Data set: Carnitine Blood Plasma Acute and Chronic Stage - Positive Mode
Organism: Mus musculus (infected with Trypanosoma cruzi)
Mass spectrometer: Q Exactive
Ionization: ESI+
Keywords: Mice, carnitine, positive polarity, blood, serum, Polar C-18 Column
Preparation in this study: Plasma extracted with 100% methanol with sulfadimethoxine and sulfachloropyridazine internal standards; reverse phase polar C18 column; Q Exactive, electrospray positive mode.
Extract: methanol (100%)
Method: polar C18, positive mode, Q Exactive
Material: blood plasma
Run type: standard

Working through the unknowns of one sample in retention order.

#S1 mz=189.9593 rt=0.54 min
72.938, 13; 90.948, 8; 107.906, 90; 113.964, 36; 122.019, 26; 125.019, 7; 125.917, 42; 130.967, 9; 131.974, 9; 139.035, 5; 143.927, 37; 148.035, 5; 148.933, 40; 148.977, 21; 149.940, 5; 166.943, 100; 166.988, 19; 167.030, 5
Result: Likely inorganic or metal-containing ion.

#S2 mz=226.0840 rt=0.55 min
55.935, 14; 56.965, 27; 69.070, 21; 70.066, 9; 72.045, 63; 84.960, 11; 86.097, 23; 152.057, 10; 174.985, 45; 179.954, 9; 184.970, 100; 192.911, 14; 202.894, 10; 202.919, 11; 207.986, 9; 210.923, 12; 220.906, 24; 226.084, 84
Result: Small ions: 86.097 C5H12N+, 72.045 C3H6NO+, 70.066 C4H8N+, 69.070 C5H9+. Often a marker: 86.097 (leucine or isoleucine immonium); isomers are possible.

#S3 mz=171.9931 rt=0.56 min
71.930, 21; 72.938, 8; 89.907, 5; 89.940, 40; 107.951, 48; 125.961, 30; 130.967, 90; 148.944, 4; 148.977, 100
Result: Likely inorganic or metal-containing ion.

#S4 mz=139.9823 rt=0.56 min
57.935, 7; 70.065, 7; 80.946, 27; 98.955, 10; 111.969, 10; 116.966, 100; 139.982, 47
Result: Likely inorganic or metal-containing ion.

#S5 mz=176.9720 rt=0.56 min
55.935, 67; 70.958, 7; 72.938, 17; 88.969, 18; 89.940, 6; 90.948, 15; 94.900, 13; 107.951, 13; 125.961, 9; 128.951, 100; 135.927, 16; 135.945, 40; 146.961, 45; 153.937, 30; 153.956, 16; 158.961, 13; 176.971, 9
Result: Likely inorganic or metal-containing ion.

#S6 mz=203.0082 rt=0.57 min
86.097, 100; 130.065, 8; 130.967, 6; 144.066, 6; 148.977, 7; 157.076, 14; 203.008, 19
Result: No annotation.

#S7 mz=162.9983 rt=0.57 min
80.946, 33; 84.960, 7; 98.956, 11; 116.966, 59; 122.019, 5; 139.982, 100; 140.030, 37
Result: Likely inorganic or metal-containing ion. A better scan would help confirm this.

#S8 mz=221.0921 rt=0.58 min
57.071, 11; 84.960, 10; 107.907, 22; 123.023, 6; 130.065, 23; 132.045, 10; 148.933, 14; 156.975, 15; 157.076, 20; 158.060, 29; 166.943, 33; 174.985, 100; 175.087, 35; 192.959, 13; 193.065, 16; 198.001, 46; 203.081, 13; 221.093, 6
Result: Composition C11H13N2O3+; not identified further. A better scan would help confirm this. Some main peaks are unassigned, so the spectrum may be mixed.

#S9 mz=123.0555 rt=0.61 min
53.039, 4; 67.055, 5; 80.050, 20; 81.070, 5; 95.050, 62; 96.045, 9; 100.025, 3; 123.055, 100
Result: Composition C6H7N2O+; not identified further.

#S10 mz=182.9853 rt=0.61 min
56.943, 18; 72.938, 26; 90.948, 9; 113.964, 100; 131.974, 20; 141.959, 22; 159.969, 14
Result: Likely inorganic or metal-containing ion.

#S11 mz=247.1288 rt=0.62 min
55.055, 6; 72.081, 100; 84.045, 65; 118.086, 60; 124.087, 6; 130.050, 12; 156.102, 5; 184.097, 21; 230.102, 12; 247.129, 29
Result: Likely gamma-glutamylvaline, CC(C)C(NC(=O)CCC(N)C(=O)O)C(=O)O (C10H18N2O5, [M+H]+).
Structure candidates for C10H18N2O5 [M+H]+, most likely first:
gamma-glutamylvaline, CC(C)C(NC(=O)CCC(N)C(=O)O)C(=O)O (71%)
2-amino-5-[[(1S)-1-carboxybutyl]amino]-5-oxopentanoic acid, CCCC(NC(=O)CCC(N)C(=O)O)C(=O)O (4%)
not listed (25%)
Peak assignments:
247.129: precursor
230.102: C10H16NO5+ loss of NH3
184.097: C9H14NO3+ loss of CH5NO2
156.102: C8H14NO2+ loss of C2H5NO3
130.050: C5H8NO3+ from *C(=O)CCC(N)C(=O)O
118.086: C5H12NO2+ from *NC(C(=O)O)C(C)C
84.045: C4H6NO+ loss of C6H13NO4
72.081: C4H10N+ valine immonium
55.055: C4H7+ loss of C6H12N2O5

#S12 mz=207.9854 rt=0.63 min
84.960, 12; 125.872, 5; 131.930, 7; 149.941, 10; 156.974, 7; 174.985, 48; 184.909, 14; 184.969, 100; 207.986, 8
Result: Likely inorganic or metal-containing ion.

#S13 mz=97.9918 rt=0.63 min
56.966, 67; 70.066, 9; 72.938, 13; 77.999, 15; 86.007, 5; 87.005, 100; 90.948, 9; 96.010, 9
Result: Likely inorganic or metal-containing ion.

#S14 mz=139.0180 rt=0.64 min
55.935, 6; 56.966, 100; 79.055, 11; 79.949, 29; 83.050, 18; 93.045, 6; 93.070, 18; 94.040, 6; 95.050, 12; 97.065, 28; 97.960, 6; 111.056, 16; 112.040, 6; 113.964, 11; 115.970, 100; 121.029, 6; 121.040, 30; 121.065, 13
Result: Likely inorganic or metal-containing ion. A better scan would help confirm this.

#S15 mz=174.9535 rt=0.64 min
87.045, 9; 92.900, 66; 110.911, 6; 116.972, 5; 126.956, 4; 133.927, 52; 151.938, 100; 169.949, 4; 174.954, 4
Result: Likely inorganic or metal-containing ion.

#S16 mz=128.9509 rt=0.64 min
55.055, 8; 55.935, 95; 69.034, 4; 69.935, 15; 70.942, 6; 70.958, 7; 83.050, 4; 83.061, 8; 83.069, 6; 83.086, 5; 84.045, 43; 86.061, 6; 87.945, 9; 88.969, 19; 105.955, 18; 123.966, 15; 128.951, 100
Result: Ion formula probably C2H3Cl2O2+. Some main peaks are unassigned, so the spectrum may be mixed.

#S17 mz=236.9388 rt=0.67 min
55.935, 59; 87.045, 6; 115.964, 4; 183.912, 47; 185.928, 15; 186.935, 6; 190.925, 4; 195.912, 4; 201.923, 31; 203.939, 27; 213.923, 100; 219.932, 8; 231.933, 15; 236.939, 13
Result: Likely inorganic or metal-containing ion.

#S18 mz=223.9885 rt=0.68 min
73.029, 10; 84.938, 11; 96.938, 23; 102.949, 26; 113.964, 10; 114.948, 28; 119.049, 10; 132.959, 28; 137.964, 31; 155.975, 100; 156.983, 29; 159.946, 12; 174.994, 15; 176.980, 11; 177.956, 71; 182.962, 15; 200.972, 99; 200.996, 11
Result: Likely inorganic or metal-containing ion.

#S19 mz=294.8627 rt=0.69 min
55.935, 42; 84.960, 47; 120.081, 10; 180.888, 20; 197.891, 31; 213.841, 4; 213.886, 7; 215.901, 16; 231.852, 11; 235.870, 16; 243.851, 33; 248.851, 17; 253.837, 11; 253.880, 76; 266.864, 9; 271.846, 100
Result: Likely inorganic or metal-containing ion.

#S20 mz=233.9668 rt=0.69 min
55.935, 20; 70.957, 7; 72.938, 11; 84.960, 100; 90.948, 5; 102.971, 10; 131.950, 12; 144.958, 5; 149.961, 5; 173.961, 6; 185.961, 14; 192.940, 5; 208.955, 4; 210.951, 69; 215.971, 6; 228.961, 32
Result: Likely inorganic or metal-containing ion.

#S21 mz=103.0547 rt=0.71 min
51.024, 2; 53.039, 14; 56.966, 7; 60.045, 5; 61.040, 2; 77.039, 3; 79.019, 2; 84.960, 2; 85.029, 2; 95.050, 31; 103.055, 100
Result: Composition C8H7+; not identified further. A better scan would help confirm this.

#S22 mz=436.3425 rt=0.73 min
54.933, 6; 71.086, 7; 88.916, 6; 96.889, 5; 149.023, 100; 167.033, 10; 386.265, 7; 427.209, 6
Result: Ion C26H46NO4+, likely [M+NH4]+ of C26H42O4; structure open. A better scan would help confirm this.
Structure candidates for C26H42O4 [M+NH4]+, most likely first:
Dinonyl phthalate, CCCCCCCCCOC(=O)c1ccccc1C(=O)OCCCCCCCCC (7%)
dinonan-2-yl benzene-1,3-dicarboxylate, CCCCCCCC(C)OC(=O)c1cccc(C(=O)OC(C)CCCCCCC)c1 (3%)
not listed (90%)
Peak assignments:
167.033: C8H7O4+
149.023: C8H5O3+
71.086: C5H11+

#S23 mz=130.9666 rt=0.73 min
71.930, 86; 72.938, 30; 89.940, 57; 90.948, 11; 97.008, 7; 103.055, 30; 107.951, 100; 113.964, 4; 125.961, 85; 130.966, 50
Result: Likely inorganic or metal-containing ion.

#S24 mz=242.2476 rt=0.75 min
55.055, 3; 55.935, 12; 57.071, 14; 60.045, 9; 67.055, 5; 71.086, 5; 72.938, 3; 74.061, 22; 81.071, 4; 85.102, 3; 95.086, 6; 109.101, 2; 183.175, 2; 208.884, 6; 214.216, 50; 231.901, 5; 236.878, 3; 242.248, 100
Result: Ion C15H32NO+, likely [M+H]+ of C15H31NO; structure open.
Peak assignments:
242.248: precursor
214.216: C13H28NO+ loss of C2H4
183.175: C12H23O+ loss of C3H9N
109.101: C8H13+ loss of C7H19NO
95.086: C7H11+ loss of C8H21NO
85.102: C6H13+ loss of C9H19NO
81.071: C6H9+ loss of C9H23NO
74.061: C3H8NO+ loss of C12H24
71.086: C5H11+ loss of C10H21NO
67.055: C5H7+ loss of C10H25NO
60.045: C2H6NO+ loss of C13H26
57.071: C4H9+ loss of C11H23NO
55.055: C4H7+ loss of C11H25NO

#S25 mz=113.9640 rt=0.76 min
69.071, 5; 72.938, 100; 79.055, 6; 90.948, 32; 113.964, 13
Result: Probably not a sample metabolite as such: iron adduct ion, FeC2H4NO+.
